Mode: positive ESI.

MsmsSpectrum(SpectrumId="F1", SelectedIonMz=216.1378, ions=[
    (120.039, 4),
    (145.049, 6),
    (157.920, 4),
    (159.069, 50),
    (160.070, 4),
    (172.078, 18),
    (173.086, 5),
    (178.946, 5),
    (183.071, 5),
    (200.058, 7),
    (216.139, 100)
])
C14H18NO+; most likely C14H17NO as [M+H]+. No structure assigned. This scan alone may not settle the call. Estimated probability 0.80. RT = 3.3 min.
Candidates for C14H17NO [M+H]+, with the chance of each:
  Pseudane V, CCCCCc1cc(=O)c2ccccc2[nH]1: 0.30
  2-isopentylquinoline-4-one, CC(C)CCc1cc(=O)c2ccccc2[nH]1: 0.07
  none of these: 0.63

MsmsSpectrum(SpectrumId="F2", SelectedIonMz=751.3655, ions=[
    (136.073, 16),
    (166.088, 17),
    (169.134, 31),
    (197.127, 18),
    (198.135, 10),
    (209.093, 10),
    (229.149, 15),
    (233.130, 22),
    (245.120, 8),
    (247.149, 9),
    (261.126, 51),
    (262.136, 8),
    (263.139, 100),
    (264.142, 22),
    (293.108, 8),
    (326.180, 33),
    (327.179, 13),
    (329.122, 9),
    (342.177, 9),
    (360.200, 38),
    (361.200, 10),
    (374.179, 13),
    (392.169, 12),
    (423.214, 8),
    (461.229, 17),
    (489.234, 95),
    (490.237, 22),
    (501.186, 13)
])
Best ion formula, uncertain: C38H51N6O10+. Estimated probability 0.58. RT = 2.8 min.
Candidates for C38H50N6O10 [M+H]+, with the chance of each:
  CC(C)C(NC(=O)C(N)Cc1ccc(O)cc1)C(=O)N1CCCC1C(=O)NC(CCC(=O)O)C(=O)N1CCCC1C(=O)NC(Cc1ccccc1)C(=O)O: 0.33
  CC(C)C(NC(=O)C1CCCN1C(=O)C(N)Cc1ccc(O)cc1)C(=O)NC(CCC(=O)O)C(=O)N1CCCC1C(=O)NC(Cc1ccccc1)C(=O)O: 0.06
  beta-Casomorphin (1-6), CC(C)C(NC(=O)C(Cc1ccccc1)NC(=O)C1CCCN1C(=O)C(N)Cc1ccc(O)cc1)C(=O)NC(CCC(=O)O)C(=O)N1CCCC1C(=O)O: 0.05
  none of these: 0.56
Annotated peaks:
  166.088 C9H12NO2+
  169.134 C9H17N2O+
  197.127 C10H17N2O2+
  198.135 C8H16N5O+
  209.093 C10H13N2O3+
  262.136 C17H16N3+
  263.139 C14H19N2O3+

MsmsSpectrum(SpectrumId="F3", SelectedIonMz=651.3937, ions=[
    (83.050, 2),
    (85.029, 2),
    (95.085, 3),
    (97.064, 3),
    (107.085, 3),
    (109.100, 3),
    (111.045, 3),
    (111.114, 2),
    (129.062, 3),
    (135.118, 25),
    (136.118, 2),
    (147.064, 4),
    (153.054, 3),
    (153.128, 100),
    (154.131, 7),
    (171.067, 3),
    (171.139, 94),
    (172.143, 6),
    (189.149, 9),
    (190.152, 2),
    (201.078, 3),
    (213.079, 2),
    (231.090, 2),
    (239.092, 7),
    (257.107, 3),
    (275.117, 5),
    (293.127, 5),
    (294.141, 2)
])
Tentatively Rha-Rha-C10-C10, CCCCCCCC(CC(=O)O)OC(=O)CC(CCCCCCC)OC1OC(C)C(O)C(O)C1OC1OC(C)C(O)C(O)C1O or a related isomer (C32H58O13, [M+H]+). Class: Fatty Acyls. Estimated probability 0.62. RT = 4.9 min.
Candidates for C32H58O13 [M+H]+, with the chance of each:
  Rha-Rha-C10-C10, CCCCCCCC(CC(=O)O)OC(=O)CC(CCCCCCC)OC1OC(C)C(O)C(O)C1OC1OC(C)C(O)C(O)C1O: 0.62
  CCCCCCCC(CC(=O)O)OC(=O)CC(CCCCCCC)OC1OC(C)C(O)C(OC2OC(C)C(O)C(O)C2O)C1O: 0.12
  none of these: 0.26
Annotated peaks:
  135.118 C10H15+
  153.128 C10H17O+
  171.139 C10H19O2+
  189.149 C10H21O3+
  239.092 C12H15O5+

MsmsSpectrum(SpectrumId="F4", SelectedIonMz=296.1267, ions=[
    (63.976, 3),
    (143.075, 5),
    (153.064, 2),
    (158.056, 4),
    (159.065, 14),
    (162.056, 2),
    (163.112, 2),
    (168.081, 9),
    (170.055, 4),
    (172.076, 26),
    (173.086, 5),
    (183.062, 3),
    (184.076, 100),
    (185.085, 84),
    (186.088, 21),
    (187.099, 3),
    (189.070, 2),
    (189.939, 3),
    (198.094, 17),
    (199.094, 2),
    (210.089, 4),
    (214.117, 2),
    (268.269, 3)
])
Probably not a sample metabolite as such: calcium adduct ion, CaC14H24O4+. Estimated probability 0.65. RT = 5.1 min

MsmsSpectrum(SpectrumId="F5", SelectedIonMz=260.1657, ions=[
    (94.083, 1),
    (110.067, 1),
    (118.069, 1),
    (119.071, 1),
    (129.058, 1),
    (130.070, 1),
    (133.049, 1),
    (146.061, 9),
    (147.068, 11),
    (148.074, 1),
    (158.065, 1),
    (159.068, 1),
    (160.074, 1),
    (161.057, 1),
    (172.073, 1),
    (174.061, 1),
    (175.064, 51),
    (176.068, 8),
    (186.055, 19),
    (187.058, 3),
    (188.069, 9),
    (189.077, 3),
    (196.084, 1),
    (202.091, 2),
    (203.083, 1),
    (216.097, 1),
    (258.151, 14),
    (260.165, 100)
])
C16H22NO2+; most likely C16H21NO2 as [M+H]+. No structure assigned. Estimated probability 0.78. RT = 4.4 min.
Candidates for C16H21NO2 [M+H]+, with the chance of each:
  2-heptyl-3-hydroxy-4(1H)-Quinolone, CCCCCCCc1nc2ccccc2c(O)c1O: 0.38
  none of these: 0.62
Annotated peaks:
  146.061 C9H8NO+
  188.069 C11H10NO2+ loss of C5H12
  260.165 C16H22NO2+ precursor

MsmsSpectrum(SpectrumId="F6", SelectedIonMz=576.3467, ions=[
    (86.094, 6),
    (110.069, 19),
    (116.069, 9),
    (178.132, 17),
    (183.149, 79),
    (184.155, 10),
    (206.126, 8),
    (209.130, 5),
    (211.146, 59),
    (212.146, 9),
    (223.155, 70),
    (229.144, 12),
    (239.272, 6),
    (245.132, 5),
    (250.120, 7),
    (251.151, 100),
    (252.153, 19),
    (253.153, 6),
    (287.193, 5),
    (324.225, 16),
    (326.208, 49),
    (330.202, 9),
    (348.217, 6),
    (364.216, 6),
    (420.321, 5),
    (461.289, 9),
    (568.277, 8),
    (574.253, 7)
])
Best ion formula, uncertain: C28H46N7O6+. This scan alone may not settle the call. Estimated probability 0.57. RT = 2.8 min.
Candidates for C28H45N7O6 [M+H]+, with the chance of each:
  CC(C)CC(NC(=O)C1CCCN1C(=O)C(CC(C)C)NC(=O)C(N)Cc1cnc[nH]1)C(=O)N1CCCC1C(=O)O: 0.21
  none of these: 0.79
Annotated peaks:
  178.132 C10H16N3+
  183.149 C10H19N2O+
  209.130 C11H17N2O2+
  239.272 C17H35+
  245.132 C19H17+
  287.193 C14H27N2O4+

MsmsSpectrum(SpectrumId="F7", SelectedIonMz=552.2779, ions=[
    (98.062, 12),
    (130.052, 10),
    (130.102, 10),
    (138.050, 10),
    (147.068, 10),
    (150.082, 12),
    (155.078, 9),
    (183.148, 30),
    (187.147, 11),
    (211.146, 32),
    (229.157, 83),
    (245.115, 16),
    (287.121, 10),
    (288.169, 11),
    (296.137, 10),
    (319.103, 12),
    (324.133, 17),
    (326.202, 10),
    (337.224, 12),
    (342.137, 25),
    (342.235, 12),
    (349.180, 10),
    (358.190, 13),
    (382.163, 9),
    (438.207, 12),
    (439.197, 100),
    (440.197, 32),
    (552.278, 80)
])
Best ion formula, uncertain: C27H39N5NaO6+. This ion alone may not settle the call. Estimated probability 0.71. RT = 2.9 min.
Annotated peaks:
  130.052 C5H8NO3+
  147.068 C7H7N4+
  552.278 C27H39N5NaO6+ precursor

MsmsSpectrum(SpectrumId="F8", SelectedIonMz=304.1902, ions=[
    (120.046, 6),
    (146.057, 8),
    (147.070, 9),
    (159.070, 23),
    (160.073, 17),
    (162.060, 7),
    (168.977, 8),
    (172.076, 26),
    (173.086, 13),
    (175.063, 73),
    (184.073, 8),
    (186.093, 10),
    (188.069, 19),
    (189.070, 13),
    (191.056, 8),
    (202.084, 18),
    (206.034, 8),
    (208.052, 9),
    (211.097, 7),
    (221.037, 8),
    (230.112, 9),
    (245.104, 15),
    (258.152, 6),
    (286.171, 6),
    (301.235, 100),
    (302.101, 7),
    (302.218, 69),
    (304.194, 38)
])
The ion is C18H26NO3+. Some main peaks are unassigned, so the spectrum may be mixed. RT = 5.0 min

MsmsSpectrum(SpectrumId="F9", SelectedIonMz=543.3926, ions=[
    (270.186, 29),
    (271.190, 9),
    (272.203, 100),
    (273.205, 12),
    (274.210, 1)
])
Best ion formula, uncertain: C36H51N2O2+. Estimated probability 0.76. RT = 4.6 min.
Annotated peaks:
  270.186 C18H24NO+
  272.203 C18H26NO+

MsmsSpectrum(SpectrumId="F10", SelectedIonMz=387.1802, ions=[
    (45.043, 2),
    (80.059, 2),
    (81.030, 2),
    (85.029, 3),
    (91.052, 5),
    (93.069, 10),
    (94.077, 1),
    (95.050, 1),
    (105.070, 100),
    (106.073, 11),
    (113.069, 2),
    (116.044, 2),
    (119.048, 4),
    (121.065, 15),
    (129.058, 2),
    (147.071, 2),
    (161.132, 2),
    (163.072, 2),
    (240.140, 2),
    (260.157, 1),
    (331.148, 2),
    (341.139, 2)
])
Tentatively Cc1ccc(C2OC3COC(c4ccc(C)cc4)OC3C(C(O)CO)O2)cc1 (C22H26O6, [M+H]+). Estimated probability 0.63. RT = 4.0 min.
Candidates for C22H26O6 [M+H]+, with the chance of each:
  Cc1ccc(C2OC3COC(c4ccc(C)cc4)OC3C(C(O)CO)O2)cc1: 0.63
  Cc1ccccc1C1OC2COC(c3ccccc3C)OC2C(C(O)CO)O1: 0.03
  none of these: 0.34
Annotated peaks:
  93.069 C7H9+
  105.070 C8H9+
  119.048 C8H7O+
  121.065 C8H9O+

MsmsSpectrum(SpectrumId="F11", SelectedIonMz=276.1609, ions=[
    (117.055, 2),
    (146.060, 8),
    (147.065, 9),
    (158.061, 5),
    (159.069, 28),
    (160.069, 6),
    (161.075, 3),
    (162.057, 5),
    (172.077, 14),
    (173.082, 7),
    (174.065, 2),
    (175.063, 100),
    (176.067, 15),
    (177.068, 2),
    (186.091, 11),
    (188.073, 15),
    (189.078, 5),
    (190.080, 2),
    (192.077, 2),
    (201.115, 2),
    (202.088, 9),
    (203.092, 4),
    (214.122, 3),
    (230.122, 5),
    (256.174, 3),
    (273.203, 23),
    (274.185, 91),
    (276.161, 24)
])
Best ion formula, uncertain: C16H22NO3+. This scan alone may not settle the call. Estimated probability 0.55. RT = 4.4 min.
Candidates, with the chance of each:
  2-heptyl-1,3-dihydroxyquinolin-4-one, CCCCCCCc1c(O)c(=O)c2ccccc2n1O as [M+H]+: 0.06
  1-hydroxy-2-(7-hydroxyheptyl)quinolin-1-ium-4-ol, OCCCCCCCc1cc(O)c2ccccc2[n+]1O as [M+H]+: 0.05
  3-hydroxy-2-(7-hydroxyheptyl)-1H-quinolin-4-one, OCCCCCCCc1nc2ccccc2c(O)c1O as [M+H]+ (in silico): 0.05
  none of these: 0.84
Annotated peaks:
  146.060 C9H8NO+
  158.061 C10H8NO+
  172.077 C11H10NO+
  186.091 C12H12NO+ loss of C4H10O2
  188.073 C11H10NO2+ loss of C5H12O
  202.088 C12H12NO2+ loss of C4H10O
  276.161 C16H22NO3+ precursor

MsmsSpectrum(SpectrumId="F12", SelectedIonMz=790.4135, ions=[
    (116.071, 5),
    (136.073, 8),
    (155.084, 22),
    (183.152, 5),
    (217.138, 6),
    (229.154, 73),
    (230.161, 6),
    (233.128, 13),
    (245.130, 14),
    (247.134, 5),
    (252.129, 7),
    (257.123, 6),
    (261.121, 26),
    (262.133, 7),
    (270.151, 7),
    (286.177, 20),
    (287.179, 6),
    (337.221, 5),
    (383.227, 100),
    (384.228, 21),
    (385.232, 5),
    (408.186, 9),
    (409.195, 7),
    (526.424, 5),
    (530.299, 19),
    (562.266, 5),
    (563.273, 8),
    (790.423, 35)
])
Tentatively CCC(C)C(NC(=O)C1CCCN1C(=O)CNC(=O)C1CCCN1C(=O)C(Cc1ccccc1)NC(=O)C1CCCN1C(=O)C(N)Cc1ccc(O)cc1)C(=O)O or a related isomer (C41H55N7O9, [M+H]+). Estimated probability 0.61. RT = 3.0 min.
Candidates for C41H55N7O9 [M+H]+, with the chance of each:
  CCC(C)C(NC(=O)C1CCCN1C(=O)CNC(=O)C1CCCN1C(=O)C(Cc1ccccc1)NC(=O)C1CCCN1C(=O)C(N)Cc1ccc(O)cc1)C(=O)O: 0.61
  CC(C)CC(NC(=O)C1CCCN1C(=O)CNC(=O)C1CCCN1C(=O)C(Cc1ccccc1)NC(=O)C1CCCN1C(=O)C(N)Cc1ccc(O)cc1)C(=O)O (in silico): 0.03
  none of these: 0.36
Annotated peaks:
  116.071 C5H10NO2+
  155.084 C12H11+
  229.154 C11H21N2O3+
  230.161 C9H20N5O2+
  233.128 C13H17N2O2+
  247.134 C15H19O3+
  252.129 C7H18N5O5+

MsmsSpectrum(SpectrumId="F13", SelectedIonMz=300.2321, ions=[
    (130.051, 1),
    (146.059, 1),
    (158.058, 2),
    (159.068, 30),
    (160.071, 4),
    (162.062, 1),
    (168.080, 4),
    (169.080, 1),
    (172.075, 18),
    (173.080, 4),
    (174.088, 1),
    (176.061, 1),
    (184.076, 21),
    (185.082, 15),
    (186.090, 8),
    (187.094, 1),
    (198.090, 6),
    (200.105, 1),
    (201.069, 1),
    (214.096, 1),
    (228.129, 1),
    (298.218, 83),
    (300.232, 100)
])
The ion is C20H30NO+. RT = 5.1 min

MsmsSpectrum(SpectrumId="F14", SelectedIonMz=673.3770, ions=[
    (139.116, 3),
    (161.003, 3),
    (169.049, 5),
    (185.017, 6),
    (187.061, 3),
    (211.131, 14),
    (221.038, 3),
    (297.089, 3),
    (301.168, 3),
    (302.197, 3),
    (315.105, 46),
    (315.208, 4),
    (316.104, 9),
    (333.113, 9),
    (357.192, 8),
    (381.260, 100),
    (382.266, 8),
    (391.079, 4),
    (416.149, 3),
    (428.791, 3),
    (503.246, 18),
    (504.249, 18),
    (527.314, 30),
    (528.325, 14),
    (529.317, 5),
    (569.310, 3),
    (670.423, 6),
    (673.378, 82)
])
Tentatively Rha-Rha-C10-C10, CCCCCCCC(CC(=O)O)OC(=O)CC(CCCCCCC)OC1OC(C)C(O)C(O)C1OC1OC(C)C(O)C(O)C1O or a related isomer (C32H58O13, [M+Na]+). Class: Fatty Acyls. Estimated probability 0.64. RT = 4.9 min.
Candidates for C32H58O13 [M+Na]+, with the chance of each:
  Rha-Rha-C10-C10, CCCCCCCC(CC(=O)O)OC(=O)CC(CCCCCCC)OC1OC(C)C(O)C(O)C1OC1OC(C)C(O)C(O)C1O: 0.64
  CCCCCCCC(CC(=O)O)OC(=O)CC(CCCCCCC)OC1OC(C)C(O)C(OC2OC(C)C(O)C(O)C2O)C1O: 0.06
  CCCCCCCC(CC(=O)O)OC(=O)CC(CCCCCCC)OC1(OC2OC(C)C(O)C(O)C2O)COC(C)C(O)C1O: 0.05
  CCCCCC(C)C(CC(=O)O)OC(=O)CC(OC1OC(C)C(O)C(O)C1OC1OC(C)C(O)C(O)C1O)C(C)CCCCC: 0.04
  none of these: 0.21
Annotated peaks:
  527.314 C26H48NaO9+
  673.378 C32H58NaO13+ precursor

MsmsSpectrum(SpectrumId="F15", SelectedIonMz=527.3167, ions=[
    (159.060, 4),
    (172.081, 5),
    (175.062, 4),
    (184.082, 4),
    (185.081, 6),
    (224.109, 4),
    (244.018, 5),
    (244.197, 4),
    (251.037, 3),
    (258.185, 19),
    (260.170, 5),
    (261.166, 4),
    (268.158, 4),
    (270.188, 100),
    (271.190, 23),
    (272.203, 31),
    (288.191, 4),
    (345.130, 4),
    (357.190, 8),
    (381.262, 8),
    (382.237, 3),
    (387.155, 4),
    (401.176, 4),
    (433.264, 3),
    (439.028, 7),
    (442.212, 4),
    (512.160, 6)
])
Best ion formula, uncertain: C26H48NaO9+. This scan alone may not settle the call. Some main peaks are unassigned, so the spectrum may be mixed. RT = 4.3 min

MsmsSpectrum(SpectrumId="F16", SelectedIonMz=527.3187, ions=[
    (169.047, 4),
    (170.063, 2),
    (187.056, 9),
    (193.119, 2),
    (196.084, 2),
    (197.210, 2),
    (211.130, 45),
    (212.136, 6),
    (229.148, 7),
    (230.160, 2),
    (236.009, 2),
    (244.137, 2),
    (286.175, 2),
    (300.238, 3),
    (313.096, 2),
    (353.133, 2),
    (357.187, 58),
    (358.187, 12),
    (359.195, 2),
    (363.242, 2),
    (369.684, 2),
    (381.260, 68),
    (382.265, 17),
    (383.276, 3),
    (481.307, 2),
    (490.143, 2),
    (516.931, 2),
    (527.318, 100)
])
[M+Na]+ of C26H48O9; probably Rha-C10-C10, CCCCCCCC(CC(=O)O)OC(=O)CC(CCCCCCC)OC1OC(C)C(O)C(O)C1O or a near isomer. Class: Fatty Acyls. Estimated probability 0.79. RT = 5.2 min.
Candidates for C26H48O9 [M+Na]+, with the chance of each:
  Rha-C10-C10, CCCCCCCC(CC(=O)O)OC(=O)CC(CCCCCCC)OC1OC(C)C(O)C(O)C1O: 0.79
  none of these: 0.21
Annotated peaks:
  169.047 C6H10NaO4+
  211.130 C10H20NaO3+
  381.260 C20H38NaO5+
  527.318 C26H48NaO9+ precursor

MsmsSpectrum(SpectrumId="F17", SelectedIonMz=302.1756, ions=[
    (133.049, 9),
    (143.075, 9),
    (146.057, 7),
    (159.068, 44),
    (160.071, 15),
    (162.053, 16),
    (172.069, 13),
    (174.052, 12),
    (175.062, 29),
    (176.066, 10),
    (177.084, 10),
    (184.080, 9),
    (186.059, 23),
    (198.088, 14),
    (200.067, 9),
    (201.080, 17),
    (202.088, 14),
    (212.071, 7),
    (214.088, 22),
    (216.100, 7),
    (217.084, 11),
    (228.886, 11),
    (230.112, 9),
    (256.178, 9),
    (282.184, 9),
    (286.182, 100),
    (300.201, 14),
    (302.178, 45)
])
C18H24NO3+; most likely C18H23NO3 as [M+H]+. No structure assigned. RT = 4.1 min

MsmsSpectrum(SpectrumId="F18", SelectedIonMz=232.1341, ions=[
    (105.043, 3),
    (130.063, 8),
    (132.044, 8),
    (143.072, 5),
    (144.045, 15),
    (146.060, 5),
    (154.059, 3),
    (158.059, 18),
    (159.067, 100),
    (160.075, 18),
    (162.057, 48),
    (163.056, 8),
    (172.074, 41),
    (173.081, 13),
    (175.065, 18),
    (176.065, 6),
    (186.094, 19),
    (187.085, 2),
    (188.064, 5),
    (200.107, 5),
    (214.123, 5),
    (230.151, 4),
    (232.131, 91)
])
Tentatively 1-hydroxy-2-pentylquinolin-4-one, CCCCCc1cc(=O)c2ccccc2n1O (C14H17NO2, [M+H]+). Class: Quinolines and derivatives. Estimated probability 0.57. RT = 3.4 min.
Candidates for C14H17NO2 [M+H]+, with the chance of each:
  1-hydroxy-2-pentylquinolin-4-one, CCCCCc1cc(=O)c2ccccc2n1O: 0.57
  none of these: 0.43
Annotated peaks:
  132.044 C8H6NO+
  144.045 C9H6NO+ loss of C5H12O
  146.060 C9H8NO+ loss of C5H10O
  158.059 C10H8NO+ loss of C4H10O
  160.075 C10H10NO+ loss of C4H8O
  172.074 C11H10NO+ loss of C3H8O
  200.107 C13H14NO+ loss of CH4O
  214.123 C14H16NO+ loss of H2O
  232.131 C14H18NO2+ precursor

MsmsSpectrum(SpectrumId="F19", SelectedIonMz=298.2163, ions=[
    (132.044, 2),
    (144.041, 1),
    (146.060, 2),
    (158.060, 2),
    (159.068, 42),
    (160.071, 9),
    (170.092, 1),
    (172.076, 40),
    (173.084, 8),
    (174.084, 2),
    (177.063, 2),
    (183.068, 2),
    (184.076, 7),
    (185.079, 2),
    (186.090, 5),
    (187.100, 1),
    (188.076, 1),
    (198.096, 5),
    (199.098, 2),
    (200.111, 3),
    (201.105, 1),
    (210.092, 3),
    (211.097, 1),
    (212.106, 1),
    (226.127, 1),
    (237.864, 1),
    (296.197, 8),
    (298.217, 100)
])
Tentatively CCCCCCCCC=CCc1cc(=O)c2ccccc2[nH]1 or a related isomer (C20H27NO, [M+H]+). Class: Quinolines and derivatives. Estimated probability 0.51. RT = 4.5 min.
Candidates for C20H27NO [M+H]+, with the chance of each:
  CCCCCCCCC=CCc1cc(=O)c2ccccc2[nH]1: 0.51
  2-[(E)-dec-1-enyl]-1-methylquinolin-4-one, CCCCCCCCC=Cc1cc(=O)c2ccccc2n1C: 0.06
  2-octyl-1-prop-1-enylquinolin-4-one, CC=Cn1c(CCCCCCCC)cc(=O)c2ccccc21: 0.04
  none of these: 0.39
Annotated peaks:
  146.060 C9H8NO+
  158.060 C10H8NO+
  172.076 C11H10NO+
  184.076 C12H10NO+
  186.090 C12H12NO+
  298.217 C20H28NO+ precursor

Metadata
Organism or sample type: Pseudomonas aeruginosa
Acquired on: microTOF LC
Genotype: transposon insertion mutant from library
Strain: PA14
Extract: ethyl acetate/methanol
Dataset: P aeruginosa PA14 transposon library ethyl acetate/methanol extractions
